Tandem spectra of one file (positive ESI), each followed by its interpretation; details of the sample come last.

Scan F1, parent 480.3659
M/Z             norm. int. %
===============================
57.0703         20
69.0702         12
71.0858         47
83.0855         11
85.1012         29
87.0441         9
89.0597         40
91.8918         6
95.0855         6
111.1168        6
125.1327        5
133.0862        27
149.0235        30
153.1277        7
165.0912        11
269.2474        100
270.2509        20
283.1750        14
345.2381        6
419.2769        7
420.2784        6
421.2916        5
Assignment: By mass alone: 153.1277 C10H17O+, 133.0862 C6H13O3+, 125.1327 C9H17+, 111.1168 C8H15+, 95.0855 C7H11+, 89.0597 C4H9O2+, 87.0441 C4H7O2+, 85.1012 C6H13+, 83.0855 C6H11+, 71.0858 C5H11+, 69.0702 C5H9+, 57.0703 C4H9+. No formula scored well. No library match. RT 6.7 min.

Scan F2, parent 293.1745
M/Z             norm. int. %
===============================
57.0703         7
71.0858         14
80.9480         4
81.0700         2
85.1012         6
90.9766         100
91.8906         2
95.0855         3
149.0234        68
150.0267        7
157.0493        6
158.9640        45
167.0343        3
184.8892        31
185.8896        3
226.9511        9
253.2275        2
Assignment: Ion C17H25O4+, likely [M+H]+ of C17H24O4; structure open. Much of the strong signal is not assigned to this ion. RT 6.7 min.

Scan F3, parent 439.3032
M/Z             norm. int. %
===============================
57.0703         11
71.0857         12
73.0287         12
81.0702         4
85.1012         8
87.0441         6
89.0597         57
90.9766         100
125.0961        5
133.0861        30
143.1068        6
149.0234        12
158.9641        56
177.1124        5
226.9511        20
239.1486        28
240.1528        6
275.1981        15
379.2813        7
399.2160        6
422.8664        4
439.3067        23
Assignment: By mass alone: 143.1068 C8H15O2+, 133.0861 C6H13O3+, 125.0961 C8H13O+, 89.0597 C4H9O2+, 87.0441 C4H7O2+, 85.1012 C6H13+, 73.0287 C3H5O2+, 71.0857 C5H11+, 57.0703 C4H9+. No formula scored well. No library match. RT 6.2 min.

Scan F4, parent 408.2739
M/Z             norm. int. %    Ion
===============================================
57.0703         23              C4H9+
59.0496         4               C3H7O+
69.0701         4
71.0858         29              C5H11+
85.1013         11              C6H13+
87.0440         18              C4H7O2+
89.0597         14
90.9766         7
99.0804         60              C6H11O+
100.0838        4
103.0390        12              C4H7O3+
113.0961        100             C7H13O+
114.0996        8
127.1120        8               C8H15O+
131.0703        3
133.0860        11
149.0233        14              C8H5O3+
163.0965        20              C7H15O4+
191.0917        5               C8H15O5+
195.1230        12              C8H19O5+
209.1019        12
391.3405        4
Assignment: Best ion formula, uncertain: C23H38NO5+. Confidence 0.65. RT 6.3 min.

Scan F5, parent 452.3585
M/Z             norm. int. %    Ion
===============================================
57.0703         14              C4H9+
71.0859         24              C5H11+
85.1013         12              C6H13+
87.0442         10              C4H7O2+
89.0597         37              C4H9O2+
90.9766         21
97.1010         5               C7H13+
101.0597        18              C5H9O2+
103.0390        29              C4H7O3+
107.0705        5               C4H11O3+
121.0861        5               C5H13O3+
133.0861        27              C6H13O3+
143.1068        8               C8H15O2+
144.1098        4
149.0233        7
195.1233        4
207.1230        7               C9H19O5+
235.1177        4               C10H19O6+
239.1488        12              C10H23O6+
253.1283        9               C10H21O7+
317.2063        100
318.2097        16
Assignment: Ion C23H50NO7+, likely [M+NH4]+ of C23H46O7; structure open. Confidence 0.75. RT 6.3 min.
Chance of each structure for C23H46O7 [M+NH4]+: 0.34 CCCCCCCCCCCCCOC(=O)COCCOCCOCCOCCO | 0.07 CCCCCCCCCCCCCOCCOCCOCCOCCOCC(=O)O | 0.59 not listed

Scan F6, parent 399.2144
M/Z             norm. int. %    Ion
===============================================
55.0548         4               C4H7+
57.0339         2               C3H5O+
57.0703         9               C4H9+
83.0855         4               C6H11+
85.0649         2               C5H9O+
91.8902         1
91.8928         1
101.0961        5               C6H13O+
113.0963        9               C7H13O+
128.9535        2
143.0106        3               C7H4NaO2+
153.0886        2               C7H14NaO2+
171.0053        8
189.0160        6               C8H6NaO4+
199.0734        12              C11H12NaO2+
287.1253        35              C15H20NaO4+
288.1286        7
299.1614        5               C17H24NaO3+
301.1046        1
315.1565        20              C17H24NaO4+
316.1603        5
399.2140        100             C22H32NaO5+ precursor
Assignment: Ion C22H32NaO5+, likely [M+Na]+ of C22H32O5; structure open. Likely class: Benzene and substituted derivatives. This ion alone may not settle the call. Confidence 0.71. RT 6.2 min.

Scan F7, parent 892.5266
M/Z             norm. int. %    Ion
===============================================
55.0548         7               C4H7+
83.0492         14              C5H7O+
91.8924         11
95.0752         6
101.0597        36              C5H9O2+
111.0441        100             C6H7O2+
129.0548        28              C6H9O3+
169.0860        33              C9H13O3+
187.0968        63              C9H15O4+
188.1000        8
227.1277        23              C12H19O4+
245.1385        61              C12H21O5+
299.2217        75              C17H31O4+
300.2258        15
373.1852        28              C18H29O8+
492.0076        7
637.1231        9
655.9409        8
845.1255        8
875.8375        8
880.6613        10
Assignment: Ion C44H78NO17+, likely [M+NH4]+ of C44H74O17; structure open. Confidence 0.84. RT 6.6 min.

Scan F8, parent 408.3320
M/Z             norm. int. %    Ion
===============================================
57.0703         16              C4H9+
59.0496         9               C3H7O+
71.0858         18              C5H11+
77.0599         3
85.0649         16              C5H9O+
85.1012         11              C6H13+
87.0441         100             C4H7O2+
88.0474         3
89.0597         12
99.0805         58              C6H11O+
100.0838        4
103.0390        16              C4H7O3+
103.0754        7               C5H11O2+
113.0962        11              C7H13O+
127.1119        7               C8H15O+
133.0862        3
147.1017        7               C7H15O3+
149.0235        7
163.0965        12              C7H15O4+
191.0916        3
195.1232        5               C8H19O5+
209.1022        4
Assignment: Ion C21H46NO6+, likely [M+NH4]+ of C21H42O6; structure open. Confidence 0.83. RT 6.4 min.
Chance of each structure for C21H42O6 [M+NH4]+: 0.41 4-[2-[2-(2-undecoxyethoxy)ethoxy]ethoxy]butanoic acid, CCCCCCCCCCCOCCOCCOCCOCCCC(=O)O | 0.59 not listed

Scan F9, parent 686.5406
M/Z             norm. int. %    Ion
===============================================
57.0703         23              C4H9+
69.0702         4
71.0858         25              C5H11+
73.0650         8               C4H9O+
83.0857         4
85.1012         20              C6H13+
87.0441         6               C4H7O2+
89.0597         100             C4H9O2+
90.0631         4
97.1012         6               C7H13+
107.0704        3
111.1169        3
117.0912        9               C6H13O2+
133.0861        44              C6H13O3+
134.0894        2
177.1123        10              C8H17O4+
Assignment: Tentatively CCCCCCCCCCCCCCCOCCOCCOCCOCCOCCOCCOCCOCCOCCOCCO or a related isomer (C35H72O11, [M+NH4]+). Confidence 0.53. RT 6.8 min.
Chance of each structure for C35H72O11 [M+NH4]+: 0.40 CCCCCCCCCCCCCCCOCCOCCOCCOCCOCCOCCOCCOCCOCCOCCO | 0.60 not listed

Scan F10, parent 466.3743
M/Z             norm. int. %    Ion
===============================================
57.0703         13              C4H9+
59.0497         8               C3H7O+
69.0703         3
71.0859         15              C5H11+
73.0651         2
85.1013         11              C6H13+
87.0441         100             C4H7O2+
88.0476         4
89.0597         23
97.1014         2
103.0390        26              C4H7O3+
103.0754        18              C5H11O2+
121.0862        4               C5H13O3+
131.0708        5               C6H11O3+
133.0863        9
147.0656        3
149.0236        5
171.1383        4               C10H19O2+
172.1413        3
207.1231        6               C9H19O5+
253.1288        4               C10H21O7+
283.1754        4               C12H27O7+
Assignment: Best ion formula, uncertain: C24H52NO7+. Confidence 0.64. RT 6.6 min.
Chance of each structure for C24H48O7 [M+NH4]+: 0.26 CCCCCCCCCCCCCCOCCOCCOCCOCCOCC(=O)O | 0.05 CCCCCCCCCCCCOCCOCCOCCOCCOCCOC(C)=O | 0.69 not listed

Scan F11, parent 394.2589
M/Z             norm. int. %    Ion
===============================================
57.0703         19              C4H9+
59.0496         2
71.0858         8               C5H11+
85.1013         5               C6H13+
87.0441         19              C4H7O2+
89.0597         13
99.0805         2
103.0390        3
113.0962        100             C7H13O+
114.0996        7
133.0862        6
149.0235        9               C8H5O3+
163.0964        3
195.1231        7               C8H19O5+
377.3260        4
Assignment: Ion C22H36NO5+, likely [M+NH4]+ of C22H32O5; structure open. Confidence 0.80. RT 6.1 min.

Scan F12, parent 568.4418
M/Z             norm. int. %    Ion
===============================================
57.0704         25              C4H9+
59.0496         18              C3H7O+
69.0703         8               C5H9+
71.0858         21              C5H11+
83.0857         9               C6H11+
85.1013         19              C6H13+
87.0441         27              C4H7O2+
89.0597         76              C4H9O2+
90.9767         18
91.8904         10
101.0599        10              C5H9O2+
103.0390        100             C4H7O3+
103.0756        18              C5H11O2+
108.9623        6
133.0862        31              C6H13O3+
147.0656        10              C6H11O4+
147.1020        9               C7H15O3+
162.0624        7
170.8176        6
177.1130        10              C8H17O4+
184.8894        13
413.2226        6
Assignment: Tentatively CCCCCCCCCCCCCCCOCCOCCOCCOCCOCCOCCOCC(=O)O or a related isomer (C29H58O9, [M+NH4]+). Confidence 0.51. RT 6.9 min.
Chance of each structure for C29H58O9 [M+NH4]+: 0.51 CCCCCCCCCCCCCCCOCCOCCOCCOCCOCCOCCOCC(=O)O | 0.49 not listed

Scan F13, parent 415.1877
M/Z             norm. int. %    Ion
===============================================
57.0704         6               C4H9+
64.9778         22
65.0973         5
81.0700         7               C6H9+
85.1012         6               C6H13+
89.0598         7
90.9766         41
101.0595        7               C5H9O2+
107.0857        7               C8H11+
109.1011        8               C8H13+
119.0858        100             C9H11+
120.0890        13
129.0548        8               C6H9O3+
135.0809        8               C9H11O+
141.0647        6
156.7992        6
158.9641        12
260.9810        6
287.1255        25              C12H24KO5+
311.2934        7
336.9971        5
415.1876        24              C22H32KO5+ precursor
Assignment: Best ion formula, uncertain: C22H32KO5+. This ion alone may not settle the call. Confidence 0.61. RT 6.2 min.

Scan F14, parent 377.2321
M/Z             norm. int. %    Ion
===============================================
57.0703         46              C4H9+
58.0737         2
69.0701         3
71.0857         8               C5H11+
85.1012         4               C6H13+
89.0597         8
90.9767         5
95.0856         7               C7H11+
97.1012         3
99.0805         5               C6H11O+
99.1168         2
113.0962        100             C7H13O+
114.0996        7
133.0861        3
149.0235        63              C8H5O3+
167.0341        3
195.1236        3
Assignment: Ion C22H33O5+, likely [M+H]+ of C22H32O5; structure open. Confidence 0.78. RT 6.1 min.

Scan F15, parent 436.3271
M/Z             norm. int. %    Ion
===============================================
57.0703         17              C4H9+
71.0858         14              C5H11+
73.0286         9               C3H5O2+
85.1012         16              C6H13+
89.0597         36              C4H9O2+
90.9766         8
91.8899         6
91.8925         8
96.9218         6
97.1012         7               C7H13+
99.0805         6               C6H11O+
113.0962        9               C7H13O+
133.0861        27              C6H13O3+
143.1069        11              C8H15O2+
149.0234        16              C8H5O3+
157.1224        100             C9H17O2+
158.1257        6
165.0911        19              C10H13O2+
166.0944        14
177.1123        5               C8H17O4+
239.1489        15              C10H23O6+
275.1984        19
Assignment: Best ion formula, uncertain: C22H46NO7+. Confidence 0.60. RT 6.2 min.

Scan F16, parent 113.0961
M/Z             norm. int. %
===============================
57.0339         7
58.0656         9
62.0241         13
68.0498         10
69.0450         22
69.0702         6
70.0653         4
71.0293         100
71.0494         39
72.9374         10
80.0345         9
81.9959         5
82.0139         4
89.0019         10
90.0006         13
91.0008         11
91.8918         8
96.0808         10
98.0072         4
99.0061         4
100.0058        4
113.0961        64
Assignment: Precursor loses C3H6 to 71.0494. By mass alone: 71.0494 C4H7O+, 69.0702 C5H9+, 69.0450 C3H5N2+, 68.0498 C4H6N+, 58.0656 C3H8N+, 57.0339 C3H5O+. No formula scored well. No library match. RT 6.3 min.

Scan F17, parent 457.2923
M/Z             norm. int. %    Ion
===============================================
50.9213         1
57.0704         1               C4H9+
69.0702         1               C5H9+
80.9477         1
81.0700         2               C6H9+
83.0856         1               C6H11+
90.9767         3
91.8916         2
95.0856         1               C7H11+
119.0855        1               C9H11+
165.0911        20              C10H13O2+
171.0054        1
183.1359        3               C9H20NaO2+
184.8892        12
185.8893        2
189.0158        2               C8H6NaO4+
191.1072        2               C12H15O2+
252.8758        8
315.1565        5               C17H24NaO4+
320.8647        2
331.1510        2               C17H24NaO5+
457.2922        100             C26H42NaO5+ precursor
Assignment: Ion C26H42NaO5+, likely [M+Na]+ of C26H42O5; structure open. This ion alone may not settle the call. Confidence 0.72. RT 6.6 min.

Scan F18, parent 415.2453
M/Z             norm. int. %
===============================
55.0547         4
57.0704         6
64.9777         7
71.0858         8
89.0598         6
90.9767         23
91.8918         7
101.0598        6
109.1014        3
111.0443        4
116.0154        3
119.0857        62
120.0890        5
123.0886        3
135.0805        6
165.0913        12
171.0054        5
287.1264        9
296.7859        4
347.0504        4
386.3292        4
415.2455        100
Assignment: By mass alone: 135.0805 C9H11O+, 119.0857 C9H11+, 111.0443 C6H7O2+, 109.1014 C8H13+, 101.0598 C5H9O2+, 89.0598 C4H9O2+, 71.0858 C5H11+, 57.0704 C4H9+, 55.0547 C4H7+. No formula scored well. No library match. RT 6.1 min.

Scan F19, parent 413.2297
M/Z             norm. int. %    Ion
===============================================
64.9777         7
69.0702         2               C5H9+
89.0599         2
90.9766         21
91.8915         5
95.0856         2               C7H11+
110.0388        3
115.0755        6               C6H11O2+
119.0025        2
119.0858        16              C9H11+
119.9159        2
139.0734        4               C6H12NaO2+
158.9640        7
171.0057        3
189.0159        3               C8H6NaO4+
197.0788        2               C8H14NaO4+
287.1250        4               C15H20NaO4+
301.1412        4               C16H22NaO4+
315.1565        15              C17H24NaO4+
316.1600        3
325.9676        3
413.2295        100             C23H34NaO5+ precursor
Assignment: Best ion formula, uncertain: C23H34NaO5+. Confidence 0.69. RT 6.3 min.

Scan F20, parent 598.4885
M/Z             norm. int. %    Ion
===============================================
57.0703         23              C4H9+
69.0026         2
71.0858         22              C5H11+
73.0650         4
85.1012         14              C6H13+
87.0441         3
89.0597         100
90.9767         7
91.8902         3
91.8926         3
97.1012         3
99.1169         2
117.0911        5               C6H13O2+
133.0861        47
134.0896        4
158.9644        4
177.1124        13
226.9516        3
296.2583        2
299.2941        2
375.9026        2
553.4895        2
Assignment: Tentatively CCCCCCCCCCCCCCCOCCOCCOCCOCCOCCOCCOCCOCCO or a related isomer (C31H64O9, [M+NH4]+). Confidence 0.62. RT 6.9 min.
Chance of each structure for C31H64O9 [M+NH4]+: 0.62 CCCCCCCCCCCCCCCOCCOCCOCCOCCOCCOCCOCCOCCO | 0.38 not listed

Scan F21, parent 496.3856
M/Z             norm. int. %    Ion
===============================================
57.0703         43              C4H9+
59.0496         22              C3H7O+
69.0701         8               C5H9+
71.0858         39              C5H11+
83.0856         12              C6H11+
85.1012         20              C6H13+
87.0441         30              C4H7O2+
89.0598         73              C4H9O2+
90.9767         8
92.9445         6
103.0390        100             C4H7O3+
103.0756        24              C5H11O2+
131.0707        8               C6H11O3+
133.0860        29              C6H13O3+
147.0652        10              C6H11O4+
147.1018        12              C7H15O3+
149.0235        21              C8H5O3+
175.0973        7               C8H15O4+
177.1124        11              C8H17O4+
251.1492        8               C11H23O6+
271.2632        7               C17H35O2+
297.1539        14              C12H25O8+
Assignment: Tentatively CCCCCCCCCCCCCOCCOCCOCCOCCOCCOCC(=O)O or a related isomer (C25H50O8, [M+NH4]+). Confidence 0.58. RT 6.3 min.
Chance of each structure for C25H50O8 [M+NH4]+: 0.58 CCCCCCCCCCCCCOCCOCCOCCOCCOCCOCC(=O)O | 0.42 not listed

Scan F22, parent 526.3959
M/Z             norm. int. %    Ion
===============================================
57.0703         34              C4H9+
59.0495         12              C3H7O+
67.0546         9               C5H7+
69.0702         13              C5H9+
71.0858         38              C5H11+
81.0701         12              C6H9+
83.0856         6               C6H11+
85.1012         28              C6H13+
87.0441         13              C4H7O2+
89.0598         100             C4H9O2+
91.8905         6
93.0699         6               C7H9+
95.0855         6               C7H11+
97.1015         5               C7H13+
103.0391        25              C4H7O3+
109.1014        6               C8H13+
111.1170        4               C8H15+
133.0862        68              C6H13O3+
155.0107        6
177.1125        12              C8H17O4+
327.2010        7               C14H31O8+
492.8965        5
Assignment: Tentatively CCCCCCCCCCCCOCCOCCOCCOCCOCCOCCOCC(=O)O or a related isomer (C26H52O9, [M+NH4]+). Confidence 0.59. RT 6.1 min.
Chance of each structure for C26H52O9 [M+NH4]+: 0.59 CCCCCCCCCCCCOCCOCCOCCOCCOCCOCCOCC(=O)O | 0.05 CCCCCCCCOCCOCCOCCOCCOCCOCCOCC(=O)OC(C)(C)C | 0.36 not listed

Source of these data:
Organism: Homo sapiens
MS platform: Q Exactive
Study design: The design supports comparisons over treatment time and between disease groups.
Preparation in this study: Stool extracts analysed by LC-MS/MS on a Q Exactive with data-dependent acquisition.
Time: week 6
Material: feces
Clinical group: inflammatory bowel disease
Project: Untargeted Metabolomics Samples UCSD
Tags: untargeted metabolomics, LCMS
